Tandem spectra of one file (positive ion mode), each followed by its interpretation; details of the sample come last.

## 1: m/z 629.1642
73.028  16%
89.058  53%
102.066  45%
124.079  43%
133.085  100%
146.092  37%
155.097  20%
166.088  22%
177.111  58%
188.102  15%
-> By mass alone: 89.058 C4H9O2+, 73.028 C3H5O2+. Commonly read as 89.058 (polyethylene glycol unit), though other structures fit. RT 305 s.

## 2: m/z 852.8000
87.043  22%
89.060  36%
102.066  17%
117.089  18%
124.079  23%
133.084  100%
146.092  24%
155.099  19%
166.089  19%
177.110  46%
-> By mass alone: 89.060 C4H9O2+, 87.043 C4H7O2+. Commonly read as 89.060 (polyethylene glycol unit), though other structures fit. RT 305 s.

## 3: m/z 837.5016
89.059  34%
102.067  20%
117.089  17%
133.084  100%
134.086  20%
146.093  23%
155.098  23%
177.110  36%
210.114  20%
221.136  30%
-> By mass alone: 89.059 C4H9O2+. Commonly read as 89.059 (polyethylene glycol unit), though other structures fit. RT 306 s.

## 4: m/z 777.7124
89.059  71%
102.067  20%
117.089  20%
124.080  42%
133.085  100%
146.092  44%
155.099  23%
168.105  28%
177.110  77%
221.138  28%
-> By mass alone: 89.059 C4H9O2+. Commonly read as 89.059 (polyethylene glycol unit), though other structures fit. RT 306 s.

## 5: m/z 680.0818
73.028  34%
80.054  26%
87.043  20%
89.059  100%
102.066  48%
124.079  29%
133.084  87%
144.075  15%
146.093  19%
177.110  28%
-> By mass alone: 144.075 C5H10N3O2+, 89.059 C4H9O2+, 87.043 C4H7O2+, 73.028 C3H5O2+. Commonly read as 89.059 (polyethylene glycol unit), though other structures fit. RT 306 s.

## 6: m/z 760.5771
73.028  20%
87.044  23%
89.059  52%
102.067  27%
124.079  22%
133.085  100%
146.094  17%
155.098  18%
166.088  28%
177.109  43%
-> By mass alone: 89.059 C4H9O2+, 87.044 C4H7O2+, 73.028 C3H5O2+. Commonly read as 89.059 (polyethylene glycol unit), though other structures fit. RT 307 s.

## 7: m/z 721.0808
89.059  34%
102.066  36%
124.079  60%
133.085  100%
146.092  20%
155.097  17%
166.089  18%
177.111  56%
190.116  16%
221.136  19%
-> By mass alone: 89.059 C4H9O2+. Commonly read as 89.059 (polyethylene glycol unit), though other structures fit. RT 307 s.

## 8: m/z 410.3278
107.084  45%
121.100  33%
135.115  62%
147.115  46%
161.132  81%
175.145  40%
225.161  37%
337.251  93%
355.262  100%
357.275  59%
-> The ion is C24H44NO4+. RT 378 s.
Peak assignments: m/z 107.084 C8H11+; m/z 121.100 C9H13+; m/z 135.115 C10H15+; m/z 147.115 C11H15+; m/z 161.132 C12H17+; m/z 225.161 C17H21+; m/z 357.275 C24H37O2+ (loss of 2 H2O + NH3)

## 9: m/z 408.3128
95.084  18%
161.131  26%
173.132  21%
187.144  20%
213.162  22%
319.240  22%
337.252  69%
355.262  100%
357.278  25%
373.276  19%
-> Tentatively 7alpha-hydroxy-3-oxo-5beta-cholan-24-oate, CC(CCC(=O)O)C1CCC2C3C(O)CC4CC(=O)CCC4(C)C3CCC12C or a related isomer (C24H38O4, [M+NH4]+). Likely class: Steroids and steroid derivatives. RT 380 s.
Peak assignments: m/z 95.084 C7H11+; m/z 161.131 C12H17+; m/z 173.132 C13H17+; m/z 213.162 C16H21+; m/z 319.240 C24H31+ (loss of H11NO4); m/z 337.252 C24H33O+ (loss of H9NO3); m/z 355.262 C24H35O2+ (loss of 2 H2O + NH3)
Possible structures for C24H38O4 [M+NH4]+ (probability): 7alpha-hydroxy-3-oxo-5beta-cholan-24-oate, CC(CCC(=O)O)C1CCC2C3C(O)CC4CC(=O)CCC4(C)C3CCC12C (40%); 12alpha-hydroxy-3-oxo-5beta-cholan-24-oate, CC(CCC(=O)O)C1CCC2C3CCC4CC(=O)CCC4(C)C3CC(O)C12C (24%); 3beta-Hydroxy-11-oxo-5beta-cholan-24-oic Acid, CC(CCC(=O)O)C1CCC2C3CCC4CC(O)CCC4(C)C3C(=O)CC12C (6%); CC(CCC(=O)O)C1CCC2C3CC(=O)C4CC(O)CCC4(C)C3CCC12C (5%); none of these (25%)

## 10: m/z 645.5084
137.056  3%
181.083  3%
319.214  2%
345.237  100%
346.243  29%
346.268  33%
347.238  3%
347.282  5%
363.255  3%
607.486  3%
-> Formula candidates: C35H69N2O8+, score 0.19. RT 451 s.

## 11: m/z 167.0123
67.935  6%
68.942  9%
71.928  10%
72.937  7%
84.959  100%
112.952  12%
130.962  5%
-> Likely inorganic or metal-containing ion. RT 813 s.

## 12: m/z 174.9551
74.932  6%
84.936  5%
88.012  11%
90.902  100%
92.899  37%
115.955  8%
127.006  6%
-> Likely inorganic or metal-containing ion. RT 813 s.

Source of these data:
Source: Homo sapiens
MS platform: maXis
Clinical group: Crohn's disease
Material: feces
Project: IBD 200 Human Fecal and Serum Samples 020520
Tags: human, fecal, IBD
